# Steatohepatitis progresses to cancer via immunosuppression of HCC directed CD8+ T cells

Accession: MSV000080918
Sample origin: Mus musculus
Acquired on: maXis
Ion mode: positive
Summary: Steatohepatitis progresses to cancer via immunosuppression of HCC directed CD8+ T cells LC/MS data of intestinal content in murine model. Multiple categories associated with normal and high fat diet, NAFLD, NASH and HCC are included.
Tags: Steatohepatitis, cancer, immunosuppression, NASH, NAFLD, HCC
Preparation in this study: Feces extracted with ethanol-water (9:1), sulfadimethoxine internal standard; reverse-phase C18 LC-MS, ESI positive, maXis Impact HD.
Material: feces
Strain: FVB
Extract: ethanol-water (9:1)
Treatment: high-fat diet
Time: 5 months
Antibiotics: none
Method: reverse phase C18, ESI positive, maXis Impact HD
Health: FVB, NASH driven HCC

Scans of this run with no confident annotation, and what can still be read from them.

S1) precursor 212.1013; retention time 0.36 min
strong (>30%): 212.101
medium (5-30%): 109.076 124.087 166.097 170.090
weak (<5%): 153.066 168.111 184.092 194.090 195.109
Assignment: Tentatively N-Acetyl-3-methylhistidine, CC(=O)NC(Cc1cncn1C)C(=O)O (C9H13N3O3, [M+H]+). Likely class: Carboxylic acids and derivatives.
Fragment ions: 109.076 = C6H9N2+ | 124.087 = C6H10N3+ (loss of C3H4O3) | 153.066 = C7H9N2O2+ (loss of C2H5NO) | 166.097 = C8H12N3O+ (loss of CH2O2) | 194.090 = C9H12N3O2+ (loss of H2O) | 212.101 = precursor
Candidates for C9H13N3O3 [M+H]+, with the chance of each: 0.55 N-Acetyl-3-methylhistidine, CC(=O)NC(Cc1cncn1C)C(=O)O | 0.13 N-Acetyl-1-methyl-histidine, CC(=O)NC(Cc1cn(C)cn1)C(=O)O | 0.32 other

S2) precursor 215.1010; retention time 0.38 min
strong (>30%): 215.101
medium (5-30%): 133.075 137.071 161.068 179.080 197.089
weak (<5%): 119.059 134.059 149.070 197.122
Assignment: Likely formula C9H14N2O4 ([M+H]+, ion C9H15N2O4+).
Fragment ions: 133.075 = C8H9N2+ (loss of CH6O4) | 134.059 = C8H8NO+ (loss of CH7NO3) | 137.071 = C7H9N2O+ (loss of C2H6O3) | 149.070 = C8H9N2O+ (loss of CH6O3) | 179.080 = C9H11N2O2+ (loss of 2 H2O) | 215.101 = precursor
Candidates for C9H14N2O4 [M+H]+, with the chance of each: 0.08 1-(5-methylpyrazin-2-yl)butane-1,2,3,4-tetrol, Cc1cnc(C(O)C(O)C(O)CO)cn1 | 0.05 1-(6-methylpyrazin-2-yl)butane-1,2,3,4-tetrol, Cc1cncc(C(O)C(O)C(O)CO)n1 | 0.03 OCc1nccnc1CC(O)C(O)CO (in silico) | 0.03 Cc1nccnc1C(O)C(O)C(O)CO (in silico) | 0.81 other

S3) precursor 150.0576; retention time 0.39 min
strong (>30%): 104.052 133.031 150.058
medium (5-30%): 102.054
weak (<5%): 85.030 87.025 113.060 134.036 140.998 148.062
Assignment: Likely Methionine, CSCCC(N)C(=O)O (C5H11NO2S, [M+H]+).
Fragment ions: 87.025 = C4H7S+ (loss of CH5NO2) | 102.054 = C4H8NO2+ (loss of CH4S) | 104.052 = C4H10NS+ (loss of CH2O2) | 133.031 = C5H9O2S+ (loss of NH3) | 150.058 = precursor
Candidates for C5H11NO2S [M+H]+, with the chance of each: 0.90 Methionine, CSCCC(N)C(=O)O | 0.10 other

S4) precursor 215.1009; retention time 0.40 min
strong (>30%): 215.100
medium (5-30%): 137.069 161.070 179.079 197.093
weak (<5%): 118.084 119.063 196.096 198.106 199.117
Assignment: Best ion formula, uncertain: C9H15N2O4+.

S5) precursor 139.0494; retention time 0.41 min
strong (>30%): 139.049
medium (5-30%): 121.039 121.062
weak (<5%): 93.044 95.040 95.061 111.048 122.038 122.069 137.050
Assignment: Tentatively Urocanic acid, O=C(O)C=Cc1cnc[nH]1 (C6H6N2O2, [M+H]+). This scan alone may not settle the call.
Fragment ions: 93.044 = C5H5N2+ (loss of CH2O2) | 121.039 = C6H5N2O+ (loss of H2O) | 139.049 = precursor
Candidates for C6H6N2O2 [M+H]+, with the chance of each: 0.59 Urocanic acid, O=C(O)C=Cc1cnc[nH]1 | 0.41 other

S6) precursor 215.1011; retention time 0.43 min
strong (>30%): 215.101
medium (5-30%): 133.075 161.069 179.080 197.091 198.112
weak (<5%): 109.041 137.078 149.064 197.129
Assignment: Best ion formula, uncertain: C9H15N2O4+.
Fragment ions: 133.075 = C8H9N2+ (loss of CH6O4) | 179.080 = C9H11N2O2+ (loss of 2 H2O) | 197.091 = C9H13N2O3+ (loss of H2O) | 215.101 = precursor

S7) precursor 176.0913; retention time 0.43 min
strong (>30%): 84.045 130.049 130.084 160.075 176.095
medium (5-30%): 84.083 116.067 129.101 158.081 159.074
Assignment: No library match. Formula: undetermined. Precursor loses H2O to 158.081, C2H6O to 130.049. Low-mass fragments fit 84.045 C4H6NO+.

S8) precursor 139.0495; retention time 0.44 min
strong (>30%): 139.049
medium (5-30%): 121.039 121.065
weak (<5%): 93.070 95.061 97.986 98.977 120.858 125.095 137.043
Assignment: Tentatively Urocanic acid, O=C(O)C=Cc1cnc[nH]1 (C6H6N2O2, [M+H]+). This scan alone may not settle the call.
Fragment ions: 95.061 = C5H7N2+ (loss of CO2) | 121.039 = C6H5N2O+ (loss of H2O)
Candidates for C6H6N2O2 [M+H]+, with the chance of each: 0.59 Urocanic acid, O=C(O)C=Cc1cnc[nH]1 | 0.41 other

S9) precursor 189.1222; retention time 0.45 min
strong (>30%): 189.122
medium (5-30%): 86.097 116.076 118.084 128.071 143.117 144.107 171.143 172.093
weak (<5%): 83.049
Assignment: Likely formula C8H16N2O3 ([M+H]+, ion C8H17N2O3+).

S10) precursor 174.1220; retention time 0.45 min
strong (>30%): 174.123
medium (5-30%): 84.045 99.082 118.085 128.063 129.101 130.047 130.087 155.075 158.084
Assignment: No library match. Formula: undetermined. Precursor loses CH3NO to 129.101. Low-mass fragments fit 118.085 C5H12NO2+.

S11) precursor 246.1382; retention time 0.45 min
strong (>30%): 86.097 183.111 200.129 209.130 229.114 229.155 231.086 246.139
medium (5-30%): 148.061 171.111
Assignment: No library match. Formula: undetermined. Low-mass fragments fit 86.097 C5H12N+.

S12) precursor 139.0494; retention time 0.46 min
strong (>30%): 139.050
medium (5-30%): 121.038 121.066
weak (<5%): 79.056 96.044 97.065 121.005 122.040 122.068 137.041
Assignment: The ion is C6H7N2O2+. This scan alone may not settle the call.

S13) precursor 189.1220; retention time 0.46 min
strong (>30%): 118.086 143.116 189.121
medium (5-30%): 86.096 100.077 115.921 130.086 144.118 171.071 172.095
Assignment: Likely formula C8H16N2O3 ([M+H]+, ion C8H17N2O3+).

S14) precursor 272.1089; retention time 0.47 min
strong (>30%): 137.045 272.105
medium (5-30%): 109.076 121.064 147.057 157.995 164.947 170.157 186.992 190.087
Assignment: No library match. Formula: undetermined.

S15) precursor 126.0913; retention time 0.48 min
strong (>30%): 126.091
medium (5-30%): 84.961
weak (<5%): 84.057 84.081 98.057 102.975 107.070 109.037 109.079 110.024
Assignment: Best ion formula, uncertain: C7H12NO+. This scan alone may not settle the call.

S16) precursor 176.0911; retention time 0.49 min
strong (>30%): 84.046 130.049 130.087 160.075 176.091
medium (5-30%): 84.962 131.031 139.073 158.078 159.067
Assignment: Tentatively Poly(gamma-ethyl L-glutamate), CCOC(=O)CCC(N)C(=O)O (C7H13NO4, [M+H]+).

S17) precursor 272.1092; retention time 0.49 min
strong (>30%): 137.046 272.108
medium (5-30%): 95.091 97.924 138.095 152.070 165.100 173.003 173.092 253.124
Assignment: Best ion formula, uncertain: C10H19NNaO6+. Another ion of the same compound would help confirm this.

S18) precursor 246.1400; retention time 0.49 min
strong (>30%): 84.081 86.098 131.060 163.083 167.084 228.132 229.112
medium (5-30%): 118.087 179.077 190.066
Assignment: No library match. Formula: undetermined.

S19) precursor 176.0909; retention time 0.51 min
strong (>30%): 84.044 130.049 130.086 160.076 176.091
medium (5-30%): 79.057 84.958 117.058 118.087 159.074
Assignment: Likely formula C7H13NO4 ([M+H]+, ion C7H14NO4+).

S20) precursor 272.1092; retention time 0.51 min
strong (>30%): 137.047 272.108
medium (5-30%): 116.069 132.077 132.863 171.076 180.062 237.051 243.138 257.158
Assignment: Best ion formula, uncertain: C10H19NNaO6+. Another ion of the same compound would help confirm this.

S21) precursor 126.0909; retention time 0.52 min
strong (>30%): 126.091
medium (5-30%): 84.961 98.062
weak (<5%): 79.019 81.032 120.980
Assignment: The ion is C7H12NO+.

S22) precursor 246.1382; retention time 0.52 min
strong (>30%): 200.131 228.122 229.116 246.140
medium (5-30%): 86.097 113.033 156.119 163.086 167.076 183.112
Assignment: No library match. Formula: undetermined.

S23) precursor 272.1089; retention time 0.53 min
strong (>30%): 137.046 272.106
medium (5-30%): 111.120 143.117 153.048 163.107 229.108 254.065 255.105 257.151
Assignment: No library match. Formula: undetermined.

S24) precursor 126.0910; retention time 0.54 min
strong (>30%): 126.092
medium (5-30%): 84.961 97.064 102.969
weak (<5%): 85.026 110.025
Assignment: Best ion formula, uncertain: C7H12NO+.

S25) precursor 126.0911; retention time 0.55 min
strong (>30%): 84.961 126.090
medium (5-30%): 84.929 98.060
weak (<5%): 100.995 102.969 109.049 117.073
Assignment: Best ion formula, uncertain: C7H12NO+. This scan alone may not settle the call.

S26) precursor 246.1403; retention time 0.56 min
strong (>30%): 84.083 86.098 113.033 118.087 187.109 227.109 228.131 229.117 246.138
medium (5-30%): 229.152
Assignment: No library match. Formula: undetermined. Precursor loses H2O to 228.131.

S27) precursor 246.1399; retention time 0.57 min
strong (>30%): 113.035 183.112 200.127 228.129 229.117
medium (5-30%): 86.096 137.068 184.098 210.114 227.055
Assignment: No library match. Formula: undetermined. Precursor loses H2O to 228.129. Low-mass fragments fit 86.096 C5H12N+.

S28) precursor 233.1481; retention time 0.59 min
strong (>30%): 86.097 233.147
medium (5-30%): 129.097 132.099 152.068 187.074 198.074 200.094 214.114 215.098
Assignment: Likely formula C10H20N2O4 ([M+H]+, ion C10H21N2O4+). Much of the strong signal is not assigned to this ion.

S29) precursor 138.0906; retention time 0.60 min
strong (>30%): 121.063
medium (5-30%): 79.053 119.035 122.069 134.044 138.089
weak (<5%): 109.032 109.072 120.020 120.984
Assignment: The ion is C8H12NO+. This scan alone may not settle the call.

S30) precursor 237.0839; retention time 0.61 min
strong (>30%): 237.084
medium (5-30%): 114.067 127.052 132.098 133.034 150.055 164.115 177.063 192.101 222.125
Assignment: Best ion formula, uncertain: C9H14N2NaO4+. Another ion of the same compound would help confirm this.

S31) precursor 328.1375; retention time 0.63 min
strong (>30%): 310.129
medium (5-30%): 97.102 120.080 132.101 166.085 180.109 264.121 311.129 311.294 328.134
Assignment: Best ion formula, uncertain: C15H22NO7+.
Fragment ions: 120.080 = C8H10N+ | 132.101 = C6H14NO2+ | 166.085 = C9H12NO2+ | 264.121 = C14H18NO4+ (loss of CH2O2 + H2O) | 310.129 = C15H20NO6+ (loss of H2O)

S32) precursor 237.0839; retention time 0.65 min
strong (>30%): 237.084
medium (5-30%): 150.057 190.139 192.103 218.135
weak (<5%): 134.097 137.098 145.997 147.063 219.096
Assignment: The ion is C9H14N2NaO4+. Another ion of the same compound would help confirm this.

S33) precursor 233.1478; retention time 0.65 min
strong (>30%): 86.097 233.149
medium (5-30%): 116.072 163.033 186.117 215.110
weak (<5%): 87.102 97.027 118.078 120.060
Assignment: Best ion formula, uncertain: C10H21N2O4+. Likely class: Carboxylic acids and derivatives.
Fragment ions: 86.097 = C5H12N+ | 97.027 = C5H5O2+ | 233.149 = precursor

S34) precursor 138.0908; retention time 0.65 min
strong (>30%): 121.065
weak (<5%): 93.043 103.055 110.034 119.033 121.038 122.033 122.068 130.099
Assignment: The ion is C8H12NO+. This scan alone may not settle the call.
Fragment ions: 103.055 = C8H7+ (loss of H2O + NH3) | 121.065 = C8H9O+ (loss of NH3)
